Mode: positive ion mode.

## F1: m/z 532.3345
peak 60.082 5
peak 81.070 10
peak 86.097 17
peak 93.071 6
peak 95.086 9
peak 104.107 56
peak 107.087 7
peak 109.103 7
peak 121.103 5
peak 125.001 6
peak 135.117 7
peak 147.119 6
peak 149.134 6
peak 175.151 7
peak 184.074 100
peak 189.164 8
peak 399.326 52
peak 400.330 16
By mass alone: 135.117 C10H15+, 107.087 C8H11+, 104.107 C5H14NO+, 95.086 C7H11+, 93.071 C7H9+, 86.097 C5H12N+, 81.070 C6H9+, 60.082 C3H10N+. Often a marker: 104.107 (choline); isomers are possible. No formula scored well. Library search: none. Observed at 307 s.

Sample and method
Organism: Mus musculus
Mass spectrometer: Q-Exactive
Preparation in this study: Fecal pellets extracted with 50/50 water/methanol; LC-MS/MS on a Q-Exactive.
Genotype: LDLR knockout
Cage: 5
Extract: 50/50 water/methanol
Material: feces
Setting: In chamber
Latitude and longitude as deposited: 32.84 N, 117.26 W
Dose: 6 weeks
Time: collection 12
Treatment: intermittent hypoxia (IHH)
Medium: high-fat diet
Title: Mouse Fecal Metabolites
Tags: Mouse, Fecal, Feces
